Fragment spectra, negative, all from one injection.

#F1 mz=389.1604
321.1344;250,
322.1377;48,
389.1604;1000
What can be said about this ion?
Ion formula C21H25O7-; adduct and structure open. A better scan would help confirm this.
Fragment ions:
- m/z 321.1344 C17H21O6-
- m/z 389.1604 precursor

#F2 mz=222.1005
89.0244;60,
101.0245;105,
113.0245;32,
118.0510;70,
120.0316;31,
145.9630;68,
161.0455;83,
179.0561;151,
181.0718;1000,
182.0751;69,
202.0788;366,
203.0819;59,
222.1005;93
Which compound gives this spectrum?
Ion formula C16H13O-; adduct and structure open. The selected precursor is its M+1 isotope peak.

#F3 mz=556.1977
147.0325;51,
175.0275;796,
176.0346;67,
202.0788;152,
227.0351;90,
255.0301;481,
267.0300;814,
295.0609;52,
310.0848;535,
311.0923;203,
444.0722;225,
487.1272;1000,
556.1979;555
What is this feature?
Tentative formulas, best first: C32H30NO8- (score 0.87, explains 96%). Top candidate: [M-H]- of C32H31NO8. Under C32H30NO8-: main product ions: 444.0722 C24H14NO8-, 311.0923 C18H15O5-, 295.0609 C17H11O5-, 227.0351 C13H7O4-, 176.0346 C9H6NO3-. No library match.

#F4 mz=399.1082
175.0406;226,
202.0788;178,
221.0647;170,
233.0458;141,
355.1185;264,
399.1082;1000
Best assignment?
Ion formula probably C21H19O8-.
Fragment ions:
- m/z 175.0406 C10H7O3-
- m/z 233.0458 C12H9O5-
- m/z 355.1185 C20H19O6-
- m/z 399.1082 precursor

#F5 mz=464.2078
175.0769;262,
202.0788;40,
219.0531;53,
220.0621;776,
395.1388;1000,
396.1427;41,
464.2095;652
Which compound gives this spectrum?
Likely formula C27H31NO6 ([M-H]-, ion C27H30NO6-).
Fragment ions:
- m/z 175.0769 C11H11O2-
- m/z 220.0621 C11H10NO4-
- m/z 464.2095 precursor

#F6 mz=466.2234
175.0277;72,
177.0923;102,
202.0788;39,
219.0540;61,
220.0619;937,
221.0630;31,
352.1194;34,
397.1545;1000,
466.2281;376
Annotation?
Likely formula C27H33NO6 ([M-H]-, ion C27H32NO6-).
Fragment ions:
- m/z 177.0923 C11H13O2-
- m/z 220.0619 C11H10NO4-
- m/z 466.2281 precursor

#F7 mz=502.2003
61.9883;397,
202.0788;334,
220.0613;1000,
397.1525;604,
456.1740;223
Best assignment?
Ion formula probably C27H33ClNO6-. Another ion of the same compound would help confirm this.
Fragment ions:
- m/z 220.0613 C11H10NO4-
- m/z 397.1525 C22H23NO6-•

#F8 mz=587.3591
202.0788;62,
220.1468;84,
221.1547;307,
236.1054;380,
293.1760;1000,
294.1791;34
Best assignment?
Ion formula probably C34H51O8-.
Fragment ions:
- m/z 221.1547 C14H21O2-
- m/z 236.1054 C13H16O4-•
- m/z 293.1760 C17H25O4-

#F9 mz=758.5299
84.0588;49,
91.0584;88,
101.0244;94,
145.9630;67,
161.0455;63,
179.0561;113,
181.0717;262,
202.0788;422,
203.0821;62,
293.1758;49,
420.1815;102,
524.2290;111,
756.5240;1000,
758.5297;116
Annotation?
Low-mass fragments fit 161.0455 C6H9O5-, 101.0244 C4H5O3-. No formula scored well. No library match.

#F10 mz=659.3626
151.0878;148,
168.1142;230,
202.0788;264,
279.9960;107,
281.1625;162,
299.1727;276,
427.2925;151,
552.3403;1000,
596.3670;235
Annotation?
Tentative formulas, best first: C29H51N6O11- (score 0.59, explains 100%). Top candidate: [M-H]- of C29H52N6O11. Under C29H51N6O11-: main product ions: 299.1727 C13H23N4O4-, 281.1625 C13H21N4O3-, 168.1142 C8H14N3O-, 151.0878 C8H11N2O-. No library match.

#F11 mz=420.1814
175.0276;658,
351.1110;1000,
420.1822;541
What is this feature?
Likely formula C25H27NO5 ([M-H]-, ion C25H26NO5-). A better scan would help confirm this.
Fragment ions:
- m/z 175.0276 C9H5NO3-•
- m/z 351.1110 C20H17NO5-•
- m/z 420.1822 precursor

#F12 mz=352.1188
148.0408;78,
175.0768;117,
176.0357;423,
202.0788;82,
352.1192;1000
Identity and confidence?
Ion formula probably C20H18NO5-.
Fragment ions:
- m/z 148.0408 C8H6NO2-
- m/z 175.0768 C11H11O2-
- m/z 176.0357 C9H6NO3-
- m/z 352.1192 precursor

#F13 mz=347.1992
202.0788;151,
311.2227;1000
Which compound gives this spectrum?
Ion formula probably C18H32ClO4-.
Fragment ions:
- m/z 311.2227 C18H31O4-

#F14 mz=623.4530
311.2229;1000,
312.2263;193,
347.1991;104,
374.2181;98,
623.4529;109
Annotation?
Ion formula probably C36H63O8-.
Fragment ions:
- m/z 311.2229 C18H31O4-
- m/z 623.4529 precursor

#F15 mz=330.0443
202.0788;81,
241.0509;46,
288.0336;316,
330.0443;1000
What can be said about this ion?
Ion formula probably C16H12NO5S-.
Fragment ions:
- m/z 241.0509 C14H9O4-
- m/z 288.0336 C14H10NO4S-
- m/z 330.0443 precursor

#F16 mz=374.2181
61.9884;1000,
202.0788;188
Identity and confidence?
Ion formula probably C18H32NO7-.

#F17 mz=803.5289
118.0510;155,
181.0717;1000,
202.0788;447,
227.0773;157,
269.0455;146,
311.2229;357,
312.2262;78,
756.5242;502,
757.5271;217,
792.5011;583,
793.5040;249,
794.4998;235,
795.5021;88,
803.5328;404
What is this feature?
Low-mass fragments fit 118.0510 C4H8NO3-. No formula scored well. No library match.

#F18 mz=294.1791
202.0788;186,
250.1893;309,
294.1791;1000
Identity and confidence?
Ion formula C17H25O4-; adduct and structure open. The selected precursor is its M+1 isotope peak.

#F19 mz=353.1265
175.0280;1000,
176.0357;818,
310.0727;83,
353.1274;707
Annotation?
Tentative formulas, best first: C17H22ClN2O4- (score 0.10, explains 100%). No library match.

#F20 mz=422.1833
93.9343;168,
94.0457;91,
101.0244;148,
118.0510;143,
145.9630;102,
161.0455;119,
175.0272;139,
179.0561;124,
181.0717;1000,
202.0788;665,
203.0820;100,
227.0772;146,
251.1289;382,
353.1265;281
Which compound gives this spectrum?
Low-mass fragments fit 161.0455 C6H9O5-, 118.0510 C4H8NO3-, 101.0244 C4H5O3-. Tentative formulas, best first: C21H28NO8- (score 0.14, explains 74%). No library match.

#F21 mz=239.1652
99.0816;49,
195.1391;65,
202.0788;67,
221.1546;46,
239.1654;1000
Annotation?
Likely formula C14H24O3 ([M-H]-, ion C14H23O3-).
Fragment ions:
- m/z 99.0816 C6H11O-
- m/z 195.1391 C12H19O2-
- m/z 221.1546 C14H21O2-
- m/z 239.1654 precursor

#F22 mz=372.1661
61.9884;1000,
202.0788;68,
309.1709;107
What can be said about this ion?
Ion formula probably C17H26NO8-.

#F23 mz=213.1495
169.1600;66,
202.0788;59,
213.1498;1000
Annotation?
Likely formula C12H22O3 ([M-H]-, ion C12H21O3-).
Candidates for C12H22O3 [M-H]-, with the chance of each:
- 3-Oxododecanoic acid, CCCCCCCCCC(=O)CC(=O)O, p=0.08
- something else, p=0.92
Fragment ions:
- m/z 169.1600 C11H21O-
- m/z 213.1498 precursor

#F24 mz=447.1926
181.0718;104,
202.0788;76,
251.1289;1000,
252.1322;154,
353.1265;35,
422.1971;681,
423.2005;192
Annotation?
Ion formula probably C26H27N2O5-. A better scan would help confirm this. Some main peaks are unassigned, so the spectrum may be mixed.

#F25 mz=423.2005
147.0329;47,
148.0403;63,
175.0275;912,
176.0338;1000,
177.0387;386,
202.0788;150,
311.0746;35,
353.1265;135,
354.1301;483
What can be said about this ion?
Ion formula C25H28NO5-; adduct and structure open. The selected precursor is its M+1 isotope peak.

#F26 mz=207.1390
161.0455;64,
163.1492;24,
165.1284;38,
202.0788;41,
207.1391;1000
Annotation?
Likely formula C13H20O2 ([M-H]-, ion C13H19O2-).

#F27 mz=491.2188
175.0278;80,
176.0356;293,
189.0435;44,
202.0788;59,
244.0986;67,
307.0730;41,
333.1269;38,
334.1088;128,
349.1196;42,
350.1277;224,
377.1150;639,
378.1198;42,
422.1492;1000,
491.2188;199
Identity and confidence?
Tentative formulas, best first: C28H31N2O6- (score 0.87, explains 83%). Top candidate: [M-H]- of C28H32N2O6. Under C28H31N2O6-: peaks explained: 377.1150 C21H17N2O5-, 349.1196 C20H17N2O4-, 334.1088 C20H16NO4-, 307.0730 C17H11N2O4-, 244.0986 C14H14NO3-, 176.0356 C9H6NO3-. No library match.

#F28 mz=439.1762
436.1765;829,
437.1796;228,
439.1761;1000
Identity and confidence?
Ion formula C25H27O7-; adduct and structure open. A better scan would help confirm this. Some main peaks are unassigned, so the spectrum may be mixed.

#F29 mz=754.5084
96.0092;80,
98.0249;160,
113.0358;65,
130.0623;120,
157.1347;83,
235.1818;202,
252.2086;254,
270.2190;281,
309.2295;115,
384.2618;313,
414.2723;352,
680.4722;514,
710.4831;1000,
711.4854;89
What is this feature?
Low-mass fragments fit 157.1347 C8H17N2O-, 113.0358 C4H5N2O2-, 98.0249 C4H4NO2-, 96.0092 C4H2NO2-. No formula scored well. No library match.
